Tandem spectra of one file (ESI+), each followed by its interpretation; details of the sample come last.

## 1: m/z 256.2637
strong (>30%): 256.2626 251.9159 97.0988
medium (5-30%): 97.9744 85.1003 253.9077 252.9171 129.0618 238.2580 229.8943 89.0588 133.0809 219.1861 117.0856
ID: Best ion formula, uncertain: C16H34NO+. Some main peaks are unassigned, so the spectrum may be mixed. Retention time: 8.1 min.

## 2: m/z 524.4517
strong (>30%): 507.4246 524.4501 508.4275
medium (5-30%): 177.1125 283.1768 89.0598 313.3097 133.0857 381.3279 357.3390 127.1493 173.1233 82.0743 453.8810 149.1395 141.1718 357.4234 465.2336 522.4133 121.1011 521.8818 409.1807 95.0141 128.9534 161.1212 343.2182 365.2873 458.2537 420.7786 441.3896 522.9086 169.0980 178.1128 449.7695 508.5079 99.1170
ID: Ion C28H62NO7+, likely [M+NH4]+ of C28H58O7; structure open. Retention time: 8.3 min.
Candidates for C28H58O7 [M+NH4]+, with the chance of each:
  CCCCCCCCCCCCCCCCOCCOCCOCCOCCOCCOCCO, p=44%
  none of these, p=56%

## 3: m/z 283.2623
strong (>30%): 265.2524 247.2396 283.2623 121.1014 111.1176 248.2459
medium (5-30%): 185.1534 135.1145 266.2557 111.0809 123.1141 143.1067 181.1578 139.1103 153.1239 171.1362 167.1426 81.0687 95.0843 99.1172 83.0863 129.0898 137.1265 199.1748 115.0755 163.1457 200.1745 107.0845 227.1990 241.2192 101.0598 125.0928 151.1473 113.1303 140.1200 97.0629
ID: Ion C18H35O2+, likely [M+H]+ of C18H34O2; structure open. Retention time: 8.0 min.

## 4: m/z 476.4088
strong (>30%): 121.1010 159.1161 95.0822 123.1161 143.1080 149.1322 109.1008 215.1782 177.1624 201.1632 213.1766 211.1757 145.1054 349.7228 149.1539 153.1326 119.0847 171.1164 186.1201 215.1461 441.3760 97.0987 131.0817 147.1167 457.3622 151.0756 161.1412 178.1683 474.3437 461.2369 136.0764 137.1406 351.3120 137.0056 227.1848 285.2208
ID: Main product ions: 159.1161 C12H15+, 123.1161 C9H15+, 121.1010 C9H13+. Best ion formula, uncertain: C30H54NO3+. Retention time: 8.1 min.

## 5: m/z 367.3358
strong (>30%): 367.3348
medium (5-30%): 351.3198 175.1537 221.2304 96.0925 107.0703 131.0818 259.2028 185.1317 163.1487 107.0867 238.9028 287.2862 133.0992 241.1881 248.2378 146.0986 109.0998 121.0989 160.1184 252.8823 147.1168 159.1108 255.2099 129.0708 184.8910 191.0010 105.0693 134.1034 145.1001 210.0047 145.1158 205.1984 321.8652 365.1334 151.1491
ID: Best ion formula, uncertain: C27H43+. This scan alone may not settle the call. Some main peaks are unassigned, so the spectrum may be mixed. Retention time: 8.2 min.

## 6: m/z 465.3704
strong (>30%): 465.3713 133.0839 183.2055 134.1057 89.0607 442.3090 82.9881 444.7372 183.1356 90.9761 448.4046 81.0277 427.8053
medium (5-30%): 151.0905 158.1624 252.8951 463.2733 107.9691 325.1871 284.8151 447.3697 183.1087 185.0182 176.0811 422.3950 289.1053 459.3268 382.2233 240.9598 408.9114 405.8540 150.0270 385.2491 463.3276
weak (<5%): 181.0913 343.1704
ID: Best ion formula, uncertain: C30H50NaO2+. Another ion of the same compound would help confirm this. Some main peaks are unassigned, so the spectrum may be mixed. Retention time: 8.3 min.

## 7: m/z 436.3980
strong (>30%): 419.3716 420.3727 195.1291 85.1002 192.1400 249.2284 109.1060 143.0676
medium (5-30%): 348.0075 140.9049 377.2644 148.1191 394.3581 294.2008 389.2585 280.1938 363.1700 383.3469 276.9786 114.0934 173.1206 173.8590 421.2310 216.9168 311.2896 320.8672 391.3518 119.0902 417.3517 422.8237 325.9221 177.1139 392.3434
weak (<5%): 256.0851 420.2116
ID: Best ion formula, uncertain: C24H54NO5+. This scan alone may not settle the call. Some main peaks are unassigned, so the spectrum may be mixed. Retention time: 8.3 min.

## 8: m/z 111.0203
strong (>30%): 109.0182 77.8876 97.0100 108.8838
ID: Best ion formula, uncertain: C2H8O3P+. Some main peaks are unassigned, so the spectrum may be mixed. Retention time: 8.1 min.

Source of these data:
Sample origin: Homo sapiens
Acquired on: maXis
Treatment: personal products resumed
Time: week 9
Clinical group: healthy
Material: skin swab, Arm
Method: C18 positive ESI, maXis Q-TOF
Dataset: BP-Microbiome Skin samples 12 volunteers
